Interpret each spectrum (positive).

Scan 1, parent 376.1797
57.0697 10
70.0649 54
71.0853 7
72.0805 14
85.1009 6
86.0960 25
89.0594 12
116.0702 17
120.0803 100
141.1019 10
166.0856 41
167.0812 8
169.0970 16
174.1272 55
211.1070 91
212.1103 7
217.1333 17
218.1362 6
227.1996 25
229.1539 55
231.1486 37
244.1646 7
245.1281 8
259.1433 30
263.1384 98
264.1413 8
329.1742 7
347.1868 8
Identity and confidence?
Low-mass fragments fit 174.1272 C12H16N+, 169.0970 C8H13N2O2+, 167.0812 C8H11N2O2+, 166.0856 C9H12NO2+, 141.1019 C7H13N2O+, 120.0803 C8H10N+, 116.0702 C5H10NO2+, 89.0594 C4H9O2+, 86.0960 C5H12N+, 85.1009 C6H13+, 72.0805 C4H10N+, 71.0853 C5H11+, 70.0649 C4H8N+, 57.0697 C4H9+. No confident formula. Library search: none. Elutes at 10.0 min.

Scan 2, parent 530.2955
59.0489 5 C3H7O+
70.0649 34 C4H8N+
72.0805 3
73.0281 3
83.0490 1
86.0961 4
87.0437 4 C4H7O2+
89.0593 18
101.0593 2
103.0750 2
116.0702 2
120.0804 7 C8H10N+
127.0861 8 C6H11N2O+
133.0854 8
155.0810 33 C7H11N2O2+
156.0843 2
177.1110 2
183.1481 2
217.1326 3
229.1539 100 C11H21N2O3+
230.1574 8
245.1277 4
274.1543 3
284.1385 4 C16H18N3O2+
302.1492 4
371.2056 2
376.2212 3
416.1816 1
Annotation?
Tentatively CCC(C)C(NC(=O)C1CCCN1C(=O)C(Cc1ccccc1)NC(=O)C1CCCN1C(=O)CN)C(=O)O or a related isomer (C27H39N5O6, [M+H]+). Elutes at 10.0 min.
Candidates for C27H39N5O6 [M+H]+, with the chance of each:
  CCC(C)C(NC(=O)C1CCCN1C(=O)C(Cc1ccccc1)NC(=O)C1CCCN1C(=O)CN)C(=O)O (10%)
  CC(C)CC(NC(=O)C1CCCN1C(=O)C(Cc1ccccc1)NC(=O)C1CCCN1C(=O)CN)C(=O)O (7%)
  other (83%)

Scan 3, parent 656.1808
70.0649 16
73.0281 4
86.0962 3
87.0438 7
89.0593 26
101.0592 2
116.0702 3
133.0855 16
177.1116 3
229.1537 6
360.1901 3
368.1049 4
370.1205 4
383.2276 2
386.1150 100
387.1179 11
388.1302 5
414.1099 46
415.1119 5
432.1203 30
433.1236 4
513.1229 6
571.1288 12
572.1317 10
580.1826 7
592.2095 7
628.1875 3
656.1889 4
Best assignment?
Low-mass fragments fit 133.0855 C6H13O3+, 89.0593 C4H9O2+, 87.0438 C4H7O2+, 70.0649 C4H8N+. No confident formula. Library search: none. Elutes at 10.0 min.

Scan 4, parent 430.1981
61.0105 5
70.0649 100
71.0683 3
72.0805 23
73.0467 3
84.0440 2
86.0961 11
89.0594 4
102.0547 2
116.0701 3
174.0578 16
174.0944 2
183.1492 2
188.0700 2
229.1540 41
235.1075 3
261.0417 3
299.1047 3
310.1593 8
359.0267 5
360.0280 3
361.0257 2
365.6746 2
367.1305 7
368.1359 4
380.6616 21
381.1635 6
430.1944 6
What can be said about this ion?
Low-mass fragments fit 86.0961 C5H12N+, 72.0805 C4H10N+, 70.0649 C4H8N+. No confident formula. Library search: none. Elutes at 10.0 min.

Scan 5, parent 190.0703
57.0333 3
57.0697 5 C4H9+
59.0490 19 C3H7O+
73.0282 100 C3H5O2+
73.0645 9 C4H9O+
74.0315 3
84.9594 3
101.9633 4
105.0694 3
117.9583 5
118.9660 13
120.0803 3
133.1008 4
135.9448 5
144.0651 78 C6H10NO3+
145.0687 3
145.1007 5
145.9529 5
147.1166 3
153.9554 4
162.0545 4
162.9557 22
163.0271 3
163.9636 4
167.0547 5
173.0958 3
179.9821 5
180.9664 10
What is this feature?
C7H12NO5+; most likely C7H11NO5 as [M+H]+. No structure assigned. Elutes at 10.0 min.

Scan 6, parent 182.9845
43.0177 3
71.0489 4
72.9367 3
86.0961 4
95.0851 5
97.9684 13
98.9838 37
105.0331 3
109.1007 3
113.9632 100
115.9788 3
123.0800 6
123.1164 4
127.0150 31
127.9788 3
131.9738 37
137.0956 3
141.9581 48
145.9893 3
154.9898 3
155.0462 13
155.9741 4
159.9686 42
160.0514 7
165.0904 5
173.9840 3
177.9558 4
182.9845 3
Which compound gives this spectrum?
Likely iron adduct ion: FeC5H7N2O2+. Elutes at 10.0 min.

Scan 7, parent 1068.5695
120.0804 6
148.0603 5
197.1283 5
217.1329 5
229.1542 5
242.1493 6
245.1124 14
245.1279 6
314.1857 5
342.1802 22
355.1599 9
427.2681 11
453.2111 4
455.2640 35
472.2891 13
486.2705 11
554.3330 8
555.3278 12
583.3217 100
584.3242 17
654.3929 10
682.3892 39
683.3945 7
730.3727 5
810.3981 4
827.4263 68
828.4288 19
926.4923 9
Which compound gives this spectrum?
Low-mass fragments fit 148.0603 C5H10NO4+, 120.0804 C8H10N+. No confident formula. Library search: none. Elutes at 10.0 min.

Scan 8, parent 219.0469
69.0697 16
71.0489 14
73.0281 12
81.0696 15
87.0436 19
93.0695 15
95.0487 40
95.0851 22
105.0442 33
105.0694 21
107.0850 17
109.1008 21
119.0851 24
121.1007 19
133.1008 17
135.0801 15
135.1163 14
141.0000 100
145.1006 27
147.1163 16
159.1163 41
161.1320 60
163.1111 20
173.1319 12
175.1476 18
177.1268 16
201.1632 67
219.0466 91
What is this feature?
[M+H]+ of C12H10O2S: Diphenylsulfone, O=S(=O)(c1ccccc1)c1ccccc1. Elutes at 10.0 min.

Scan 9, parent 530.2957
59.0489 5 C3H7O+
70.0649 37 C4H8N+
72.0806 3
73.0282 5 C3H5O2+
80.0541 2
86.0961 4 C5H12N+
87.0436 5 C4H7O2+
89.0593 16
102.0672 3
116.0700 1
120.0803 8 C8H10N+
127.0860 13 C6H11N2O+
133.0855 10
155.0810 33 C7H11N2O2+
156.0845 1
177.1115 1
183.1485 4
217.1327 4
229.1539 100 C11H21N2O3+
230.1576 8
245.1278 5 C14H17N2O2+
274.1543 3
284.1381 3
302.1488 4 C16H20N3O3+
351.6607 1
371.2066 2
376.2220 4
399.2003 1
Best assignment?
Tentatively CCC(C)C(NC(=O)C1CCCN1C(=O)C(Cc1ccccc1)NC(=O)C1CCCN1C(=O)CN)C(=O)O or a related isomer (C27H39N5O6, [M+H]+). Likely class: Polypeptides. Elutes at 10.0 min.
Candidates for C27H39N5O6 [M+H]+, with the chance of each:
  CCC(C)C(NC(=O)C1CCCN1C(=O)C(Cc1ccccc1)NC(=O)C1CCCN1C(=O)CN)C(=O)O (10%)
  CC(C)CC(NC(=O)C1CCCN1C(=O)C(Cc1ccccc1)NC(=O)C1CCCN1C(=O)CN)C(=O)O (7%)
  other (83%)

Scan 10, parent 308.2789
55.0541 3
57.0332 9 C3H5O+
57.0697 13 C4H9+
59.0489 100 C3H7O+
69.0696 11 C5H9+
70.0650 4
71.0853 14 C5H11+
73.0281 13 C3H5O2+
73.0646 4
81.0696 14 C6H9+
83.0853 6 C6H11+
85.0644 9 C5H9O+
85.1008 13 C6H13+
86.0961 4
87.0437 12 C4H7O2+
89.0594 47
99.0800 48 C6H11O+
101.0593 18 C5H9O2+
115.0752 7 C6H11O2+
117.0906 18 C6H13O2+
133.0855 14
143.1063 7 C8H15O2+
151.0960 29 C6H15O4+
157.1217 11 C9H17O2+
175.1323 4
201.8640 3
219.8743 4
291.2522 3
Annotation?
C16H38NO4+; most likely C16H34O4 as [M+NH4]+. No structure assigned. Elutes at 10.0 min.

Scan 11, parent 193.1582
46.0650 74
57.0333 11 C3H5O+
57.0697 13 C4H9+
59.0489 100 C3H7O+
69.0697 6 C5H9+
73.0282 9
81.0695 6 C6H9+
87.0438 9
93.0696 8 C7H9+
95.0852 8 C7H11+
99.0436 5
105.0694 9 C8H9+
107.0851 8 C8H11+
109.0644 5 C7H9O+
109.1007 7 C8H13+
119.0851 9 C9H11+
133.1007 19 C10H13+
135.0800 6 C9H11O+
135.1163 21 C10H15+
137.0597 6
137.0957 5 C9H13O+
147.1163 11 C11H15+
151.1113 6 C10H15O+
160.0517 6
167.0550 11
175.1111 10
175.1475 19 C13H19+
193.1581 41 C13H21O+ precursor
Best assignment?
C13H21O+; most likely C13H20O as [M+H]+. No structure assigned. Elutes at 10.0 min.

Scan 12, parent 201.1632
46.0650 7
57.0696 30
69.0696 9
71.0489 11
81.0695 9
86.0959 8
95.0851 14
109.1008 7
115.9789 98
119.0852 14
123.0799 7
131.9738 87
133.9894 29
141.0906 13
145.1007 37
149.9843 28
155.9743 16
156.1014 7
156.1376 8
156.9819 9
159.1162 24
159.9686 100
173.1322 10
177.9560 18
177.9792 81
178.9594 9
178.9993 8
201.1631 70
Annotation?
Best ion formula, uncertain: C15H21+. Some main peaks are unassigned, so the spectrum may be mixed. Elutes at 10.0 min.

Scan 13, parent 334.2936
55.0541 2
57.0697 49 C4H9+
59.0489 13 C3H7O+
69.0697 5 C5H9+
70.0649 13
71.0853 50 C5H11+
72.0806 3
73.0281 16 C3H5O2+
81.0695 3
83.0851 3
85.1008 39 C6H13+
86.0961 7
87.0437 28 C4H7O2+
89.0594 100
90.0626 2
94.0011 2
99.1164 5 C7H15+
101.0591 3
107.0699 6 C4H11O3+
116.0703 3
133.0854 27
151.0958 11 C6H15O4+
187.1472 3
195.1221 8
227.1998 37
228.2036 11
317.0573 6
330.8516 2
Annotation?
Best ion formula, uncertain: C18H40NO4+. Elutes at 10.0 min.
Candidates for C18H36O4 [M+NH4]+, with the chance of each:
  2-[2-(2-dodec-1-enoxyethoxy)ethoxy]ethanol, CCCCCCCCCCC=COCCOCCOCCO (25%)
  other (75%)

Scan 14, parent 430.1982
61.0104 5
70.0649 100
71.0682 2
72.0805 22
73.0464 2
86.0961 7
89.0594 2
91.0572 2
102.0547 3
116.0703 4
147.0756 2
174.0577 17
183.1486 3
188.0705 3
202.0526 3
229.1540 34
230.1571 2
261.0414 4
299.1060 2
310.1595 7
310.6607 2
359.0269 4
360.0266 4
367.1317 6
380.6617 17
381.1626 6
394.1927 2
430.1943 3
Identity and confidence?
Low-mass fragments fit 86.0961 C5H12N+, 72.0805 C4H10N+, 70.0649 C4H8N+. No confident formula. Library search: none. Elutes at 10.0 min.

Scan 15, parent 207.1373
57.0333 5 C3H5O+
59.0489 21 C3H7O+
73.0283 1
73.0645 100 C4H9O+
74.0679 2
89.9395 1
117.0906 1
118.9660 2
130.9660 15
131.1062 4
131.9500 6
132.9452 2
148.9765 2
149.0957 1
149.9605 3
162.9557 2
179.9711 2
189.1268 1
207.1373 6 C13H19O2+ precursor
Identity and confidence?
Best ion formula, uncertain: C13H19O2+. Elutes at 10.0 min.

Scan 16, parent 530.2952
59.0490 3
70.0649 35 C4H8N+
72.0806 3
73.0282 2
86.0960 5 C5H12N+
87.0437 5 C4H7O2+
89.0594 17
102.0670 1
103.0750 2
116.0703 2
120.0803 8 C8H10N+
127.0861 11 C6H11N2O+
133.0855 10
155.0811 29 C7H11N2O2+
156.0845 2
177.1115 2
183.1486 3
211.1438 2
217.1330 4
229.1541 100 C11H21N2O3+
230.1579 7
245.1284 4
267.1341 2
274.1542 2
284.1387 5 C16H18N3O2+
302.1491 4
371.2062 2
376.2220 3
Best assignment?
Tentatively CCC(C)C(NC(=O)C1CCCN1C(=O)C(Cc1ccccc1)NC(=O)C1CCCN1C(=O)CN)C(=O)O or a related isomer (C27H39N5O6, [M+H]+). Likely class: Polypeptides. Elutes at 10.0 min.
Candidates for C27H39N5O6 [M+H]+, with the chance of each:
  CCC(C)C(NC(=O)C1CCCN1C(=O)C(Cc1ccccc1)NC(=O)C1CCCN1C(=O)CN)C(=O)O (10%)
  CC(C)CC(NC(=O)C1CCCN1C(=O)C(Cc1ccccc1)NC(=O)C1CCCN1C(=O)CN)C(=O)O (7%)
  other (83%)

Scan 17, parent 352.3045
57.0334 4
57.0697 14 C4H9+
59.0490 20 C3H7O+
70.0649 16
71.0853 16 C5H11+
72.0806 3
73.0282 5 C3H5O2+
85.1009 16 C6H13+
86.0962 7
87.0437 46 C4H7O2+
89.0594 54
101.0593 100 C5H9O2+
102.0626 10
107.0700 4 C4H11O3+
115.0750 24 C6H11O2+
116.0703 4
117.0907 4
133.0854 24
151.0960 5 C6H15O4+
166.0858 4
177.1116 5
195.1222 13 C8H19O5+
228.2034 5
267.0787 7
285.0889 8
311.0676 10
329.0781 10
335.2784 5 C18H39O5+
Which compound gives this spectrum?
Tentatively 2-[2-[2-(2-decoxyethoxy)ethoxy]ethoxy]ethanol, CCCCCCCCCCOCCOCCOCCOCCO or a related isomer (C18H38O5, [M+NH4]+). Elutes at 10.0 min.

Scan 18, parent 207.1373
57.0333 6 C3H5O+
59.0489 22 C3H7O+
73.0282 1
73.0645 100 C4H9O+
74.0679 3
117.0906 1
118.9659 2
130.9659 16
131.1062 4
131.9499 8
132.9452 2
148.9765 1
149.9604 2
162.9555 2
179.9710 2
189.1268 1
207.1372 5 C13H19O2+ precursor
What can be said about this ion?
Best ion formula, uncertain: C13H19O2+. Elutes at 10.0 min.

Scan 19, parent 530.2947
59.0490 4 C3H7O+
70.0649 38 C4H8N+
72.0805 3
73.0282 4
86.0962 4
87.0437 5 C4H7O2+
89.0594 17
103.0748 2
116.0702 2
120.0804 9 C8H10N+
124.0801 2
127.0861 12 C6H11N2O+
133.0853 11
155.0810 33 C7H11N2O2+
156.0845 1
177.1118 3
183.1487 2
217.1324 4 C13H17N2O+
229.1539 100 C11H21N2O3+
230.1573 6
245.1279 4
267.1326 2
274.1542 3
284.1388 5 C16H18N3O2+
302.1491 5 C16H20N3O3+
371.2073 2
376.2223 3
432.6935 1
Best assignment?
Tentatively CCC(C)C(NC(=O)C1CCCN1C(=O)C(Cc1ccccc1)NC(=O)C1CCCN1C(=O)CN)C(=O)O or a related isomer (C27H39N5O6, [M+H]+). Likely class: Polypeptides. Elutes at 10.1 min.
Candidates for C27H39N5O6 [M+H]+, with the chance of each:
  CCC(C)C(NC(=O)C1CCCN1C(=O)C(Cc1ccccc1)NC(=O)C1CCCN1C(=O)CN)C(=O)O (10%)
  CC(C)CC(NC(=O)C1CCCN1C(=O)C(Cc1ccccc1)NC(=O)C1CCCN1C(=O)CN)C(=O)O (7%)
  other (83%)

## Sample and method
Sample origin: Archangium primigenium
Mass spectrometer: Orbitrap Fusion
Method: Orbitrap Fusion
Title: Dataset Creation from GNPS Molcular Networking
Keywords: Archangium
